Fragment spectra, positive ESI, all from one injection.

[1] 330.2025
70.0654 | 100 C4H8N+ / 72.0811 | 12 C4H10N+ / 74.0604 | 9 C3H8NO+ / 86.0963 | 5 C5H12N+ / 130.1243 | 6 / 132.1023 | 12 C6H14NO2+ / 168.9180 | 6 / 171.1127 | 30 C8H15N2O2+ / 199.1075 | 15 C9H15N2O3+ / 217.1174 | 10 C9H17N2O4+ / 229.1551 | 64 C11H21N2O3+ / 266.7702 | 6
Call: Ion C15H28N3O5+, likely [M+H]+ of C15H27N3O5; structure open. Class: Carboxylic acids and derivatives. Estimated probability 0.98. Elutes at 1.8 min.
Ranked candidates for C15H27N3O5 [M+H]+: Thr-Pro-Ile, CCC(C)C(NC(=O)C1CCCN1C(=O)C(N)C(C)O)C(=O)O, p=27%; Thr-Pro-Leu, CC(C)CC(NC(=O)C1CCCN1C(=O)C(N)C(C)O)C(=O)O, p=15%; something else, p=58%

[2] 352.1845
56.8930 | 4 / 118.0860 | 6 C5H12NO2+ / 251.1350 | 12 / 303.2099 | 6 / 308.1581 | 100 C13H23N3NaO4+ / 352.1842 | 37 precursor
Call: Ion formula probably C15H27N3NaO5+. Class: Carboxylic acids and derivatives. Estimated probability 0.76. Elutes at 1.9 min.
Ranked candidates for C15H27N3O5 [M+Na]+: Thr-Pro-Leu, CC(C)CC(NC(=O)C1CCCN1C(=O)C(N)C(C)O)C(=O)O, p=7%; Thr-Pro-Ile, CCC(C)C(NC(=O)C1CCCN1C(=O)C(N)C(C)O)C(=O)O, p=4%; something else, p=89%

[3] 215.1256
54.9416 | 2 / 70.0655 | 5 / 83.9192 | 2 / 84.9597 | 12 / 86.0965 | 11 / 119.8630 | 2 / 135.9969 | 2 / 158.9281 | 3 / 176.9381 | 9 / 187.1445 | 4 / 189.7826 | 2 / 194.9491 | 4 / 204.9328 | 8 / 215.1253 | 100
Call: Reads as inorganic or metal-containing ion. A better scan would help confirm this. Estimated probability 0.78. Elutes at 1.9 min.

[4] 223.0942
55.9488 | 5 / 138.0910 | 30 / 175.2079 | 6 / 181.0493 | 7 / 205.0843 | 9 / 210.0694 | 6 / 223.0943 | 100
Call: Ion C10H16NaO4+, likely [M+Na]+ of C10H16O4; structure open. Elutes at 2.0 min.

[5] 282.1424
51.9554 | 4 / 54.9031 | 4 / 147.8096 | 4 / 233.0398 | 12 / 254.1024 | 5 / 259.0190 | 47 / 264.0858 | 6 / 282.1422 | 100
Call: Ion formula probably C11H21N3NaO4+. Another ion of the same compound would help confirm this. Elutes at 2.1 min.

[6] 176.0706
55.0476 | 1 / 97.0073 | 2 / 125.0023 | 4 / 161.0469 | 20 C9H7NO2+• / 176.0704 | 100 precursor
Call: Ion C10H10NO2+, likely [M+H]+ of C10H9NO2; structure open. Estimated probability 0.88. Elutes at 2.2 min.

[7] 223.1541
73.0650 | 90 C4H9O+ / 89.0597 | 100 C4H9O2+ / 107.0702 | 4 / 117.0909 | 79 C6H13O2+ / 133.0858 | 24 C6H13O3+ / 138.0910 | 2 / 153.0178 | 3 / 223.1549 | 7 precursor
Call: [M+H]+ of C10H22O5, probably 3,6,9,12-Tetraoxatetradecan-1-ol, CCOCCOCCOCCOCCO. Class: Organooxygen compounds. Estimated probability 0.80. Elutes at 2.2 min.
Ranked candidates for C10H22O5 [M+H]+: 3,6,9,12-Tetraoxatetradecan-1-ol, CCOCCOCCOCCOCCO, p=80%; something else, p=20%

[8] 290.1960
116.0705 | 34 C5H10NO2+ / 176.0915 | 100 C7H14NO4+ / 290.1968 | 15 precursor
Call: Ion C14H28NO5+, likely [M+H]+ of C14H27NO5; structure open. Estimated probability 0.78. Elutes at 2.3 min.

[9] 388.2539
60.9363 | 4 / 89.0597 | 100 C4H9O2+ / 133.0858 | 50 C6H13O3+ / 177.1119 | 12 C8H17O4+ / 371.2271 | 16 C16H35O9+ / 377.7082 | 6
Call: [M+NH4]+ of C16H34O9, probably Octaethylene glycol, OCCOCCOCCOCCOCCOCCOCCOCCO. Class: Organooxygen compounds. Estimated probability 0.90. Elutes at 2.5 min.
Ranked candidates for C16H34O9 [M+NH4]+: Octaethylene glycol, OCCOCCOCCOCCOCCOCCOCCOCCO, p=90%; something else, p=10%

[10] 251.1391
98.9041 | 3 / 120.0808 | 100 C8H10N+ / 163.0756 | 5 C10H11O2+ / 177.0550 | 3 / 180.1018 | 89 C10H14NO2+ / 191.0346 | 4 / 191.1183 | 3
Call: Tentatively COC(=O)C(Cc1ccccc1)NC(=O)C(C)N or a related isomer (C13H18N2O3, [M+H]+). Class: Carboxylic acids and derivatives. Estimated probability 0.63. Elutes at 2.5 min.
Ranked candidates for C13H18N2O3 [M+H]+: COC(=O)C(Cc1ccccc1)NC(=O)C(C)N, p=63%; something else, p=37%

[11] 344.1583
87.0442 | 4 C4H7O2+ / 102.0546 | 4 C4H8NO2+ / 128.0705 | 4 C6H10NO2+ / 130.0497 | 9 C5H8NO3+ / 152.8182 | 3 / 174.0763 | 15 C7H12NO4+ / 181.7892 | 3 / 184.9216 | 3 / 215.0183 | 3 C9H6NNaO4+• / 275.0059 | 3 / 335.2721 | 4 / 344.1581 | 100 precursor
Call: Tentatively Val-Gly-Phe, CC(C)C(N)C(=O)NCC(=O)NC(Cc1ccccc1)C(=O)O or a related isomer (C16H23N3O4, [M+Na]+). Class: Polypeptides. Another ion of the same compound would help confirm this. Estimated probability 0.64. Elutes at 2.5 min.

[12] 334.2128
86.0601 | 93 C4H8NO+ / 98.0602 | 4 / 115.8726 | 3 / 136.0754 | 4 C8H10NO+ / 164.1070 | 100 C10H14NO+ / 249.1597 | 50 C14H21N2O2+ / 334.2127 | 86 precursor
Call: Ion C18H28N3O3+, likely [M+H]+ of C18H27N3O3; structure open. Estimated probability 0.82. Elutes at 2.5 min.

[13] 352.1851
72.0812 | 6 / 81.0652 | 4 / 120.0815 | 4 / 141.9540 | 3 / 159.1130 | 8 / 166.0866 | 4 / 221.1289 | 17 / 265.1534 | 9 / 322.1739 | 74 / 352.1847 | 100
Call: Ion formula probably C17H26N3O5+. A better scan would help confirm this. Elutes at 2.5 min.

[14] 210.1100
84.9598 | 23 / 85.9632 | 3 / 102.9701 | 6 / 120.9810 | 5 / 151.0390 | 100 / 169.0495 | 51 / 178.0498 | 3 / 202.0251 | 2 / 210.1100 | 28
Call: Ion formula C9H17NNaO3+; adduct and structure open. Another ion of the same compound would help confirm this. Much of the strong signal is not assigned to this ion. Elutes at 2.6 min.

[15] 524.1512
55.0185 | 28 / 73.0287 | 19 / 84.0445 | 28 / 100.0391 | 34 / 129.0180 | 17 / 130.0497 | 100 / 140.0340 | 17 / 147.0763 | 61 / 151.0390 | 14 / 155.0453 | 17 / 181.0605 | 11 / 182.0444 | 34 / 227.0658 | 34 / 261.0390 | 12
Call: Fragments with one fitting formula: 155.0453 C6H7N2O3+, 147.0763 C5H11N2O3+, 140.0340 C6H6NO3+, 130.0497 C5H8NO3+, 129.0180 C5H5O4+, 100.0391 C4H6NO2+, 84.0445 C4H6NO+, 73.0287 C3H5O2+. Ranked ion formulas (unconfirmed): C22H26N3O12+, score 0.14. Elutes at 2.6 min.

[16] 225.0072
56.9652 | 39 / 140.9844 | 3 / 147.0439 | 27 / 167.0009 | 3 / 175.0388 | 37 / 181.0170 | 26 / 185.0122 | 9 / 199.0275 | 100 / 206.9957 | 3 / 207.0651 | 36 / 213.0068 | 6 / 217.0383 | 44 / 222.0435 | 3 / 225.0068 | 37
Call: Likely calcium adduct ion: CaC8H9O5+. Estimated probability 0.83. Elutes at 2.6 min.

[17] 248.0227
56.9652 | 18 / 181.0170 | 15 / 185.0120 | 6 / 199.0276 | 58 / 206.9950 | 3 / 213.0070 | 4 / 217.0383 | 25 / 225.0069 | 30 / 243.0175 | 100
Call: Reads as metal adduct ion. Estimated probability 0.85. Elutes at 2.6 min.

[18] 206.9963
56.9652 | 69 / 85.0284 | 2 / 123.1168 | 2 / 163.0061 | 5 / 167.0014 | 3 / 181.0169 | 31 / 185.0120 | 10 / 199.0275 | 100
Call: Likely calcium adduct ion: CaC8H7O4+. Estimated probability 0.91. Elutes at 2.6 min.

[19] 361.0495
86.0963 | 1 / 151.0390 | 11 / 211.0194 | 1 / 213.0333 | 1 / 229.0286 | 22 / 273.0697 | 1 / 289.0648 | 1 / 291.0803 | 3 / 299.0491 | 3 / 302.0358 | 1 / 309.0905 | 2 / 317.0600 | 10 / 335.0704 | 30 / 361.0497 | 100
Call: Reads as metal adduct ion. Estimated probability 0.51. Elutes at 2.6 min.

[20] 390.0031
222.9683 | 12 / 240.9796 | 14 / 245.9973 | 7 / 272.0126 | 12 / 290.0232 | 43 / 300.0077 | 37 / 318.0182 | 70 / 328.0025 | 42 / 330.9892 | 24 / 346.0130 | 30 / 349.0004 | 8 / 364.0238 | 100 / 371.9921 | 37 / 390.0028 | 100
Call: Losses from the precursor: H2O to 371.9921, CO2 to 346.0130. Elutes at 2.6 min.

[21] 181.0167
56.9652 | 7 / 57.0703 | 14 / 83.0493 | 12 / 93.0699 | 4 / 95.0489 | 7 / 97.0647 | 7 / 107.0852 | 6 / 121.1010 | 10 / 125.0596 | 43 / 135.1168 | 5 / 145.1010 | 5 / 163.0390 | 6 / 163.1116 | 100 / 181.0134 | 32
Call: Fragments with one fitting formula: 83.0493 C5H7O+, 57.0703 C4H9+. Elutes at 2.7 min.

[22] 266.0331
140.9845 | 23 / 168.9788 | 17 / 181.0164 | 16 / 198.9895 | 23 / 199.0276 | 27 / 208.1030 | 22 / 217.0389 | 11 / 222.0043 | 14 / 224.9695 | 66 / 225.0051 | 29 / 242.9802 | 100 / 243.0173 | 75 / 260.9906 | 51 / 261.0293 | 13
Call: Reads as metal adduct ion. Estimated probability 0.77. Elutes at 2.7 min.

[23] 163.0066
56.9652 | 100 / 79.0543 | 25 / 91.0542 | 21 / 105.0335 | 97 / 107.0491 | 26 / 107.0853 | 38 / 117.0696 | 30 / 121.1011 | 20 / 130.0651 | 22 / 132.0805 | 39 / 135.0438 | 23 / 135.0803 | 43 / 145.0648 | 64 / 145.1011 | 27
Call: Not annotated. Elutes at 2.7 min.

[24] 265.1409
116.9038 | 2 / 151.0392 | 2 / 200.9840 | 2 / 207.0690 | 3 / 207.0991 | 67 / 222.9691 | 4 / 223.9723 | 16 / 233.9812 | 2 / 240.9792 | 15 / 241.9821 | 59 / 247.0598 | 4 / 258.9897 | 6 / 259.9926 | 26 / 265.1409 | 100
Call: Ion formula probably C13H22NaO4+. A better scan would help confirm this. Elutes at 2.7 min.

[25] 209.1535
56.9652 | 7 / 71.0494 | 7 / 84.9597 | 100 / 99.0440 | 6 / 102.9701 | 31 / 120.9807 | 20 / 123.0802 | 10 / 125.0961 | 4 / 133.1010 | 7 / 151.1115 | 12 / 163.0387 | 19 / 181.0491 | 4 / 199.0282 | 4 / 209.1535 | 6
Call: Ion formula probably C13H21O2+. Much of the strong signal is not assigned to this ion. Elutes at 2.7 min.

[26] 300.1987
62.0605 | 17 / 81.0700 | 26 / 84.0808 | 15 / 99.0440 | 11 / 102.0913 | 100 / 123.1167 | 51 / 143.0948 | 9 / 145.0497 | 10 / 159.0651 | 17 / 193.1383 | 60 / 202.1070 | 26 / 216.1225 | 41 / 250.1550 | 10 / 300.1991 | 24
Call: Fragments with one fitting formula: 123.1167 C9H15+, 102.0913 C5H12NO+, 99.0440 C5H7O2+, 84.0808 C5H10N+, 81.0700 C6H9+, 62.0605 C2H8NO+. Elutes at 2.7 min.

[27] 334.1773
80.0262 | 3 / 81.0699 | 5 C6H9+ / 86.0599 | 4 / 115.0388 | 3 / 120.0573 | 100 C5H11ClN+ / 123.1167 | 17 C9H15+ / 146.0730 | 4 / 164.1066 | 3 / 334.1773 | 13 precursor
Call: Ion C16H29ClNO4+, likely [M+H]+ of C16H28ClNO4; structure open. Estimated probability 0.77. Elutes at 2.8 min.
Ranked candidates for C16H28ClNO4 [M+H]+: CC1(C)CC(OC(=O)CCCC(=O)O)CC(C)(C)N1CCCl (in silico), p=14%; something else, p=86%

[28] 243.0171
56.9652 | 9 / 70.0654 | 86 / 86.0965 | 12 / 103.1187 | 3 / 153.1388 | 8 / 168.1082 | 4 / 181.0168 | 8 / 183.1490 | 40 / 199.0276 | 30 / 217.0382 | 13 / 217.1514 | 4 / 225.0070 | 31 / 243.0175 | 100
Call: Losses from the precursor: H2O to 225.0070, CO2 to 199.0276. Elutes at 2.8 min.

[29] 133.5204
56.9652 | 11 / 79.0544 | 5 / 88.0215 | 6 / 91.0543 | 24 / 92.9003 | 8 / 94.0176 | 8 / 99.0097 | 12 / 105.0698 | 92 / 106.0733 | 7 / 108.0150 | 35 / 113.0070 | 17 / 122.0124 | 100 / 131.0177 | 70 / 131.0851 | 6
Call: No annotation. Elutes at 2.8 min.

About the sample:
Source given for the study: environmental samples
Acquired on: Q Exactive
Preparation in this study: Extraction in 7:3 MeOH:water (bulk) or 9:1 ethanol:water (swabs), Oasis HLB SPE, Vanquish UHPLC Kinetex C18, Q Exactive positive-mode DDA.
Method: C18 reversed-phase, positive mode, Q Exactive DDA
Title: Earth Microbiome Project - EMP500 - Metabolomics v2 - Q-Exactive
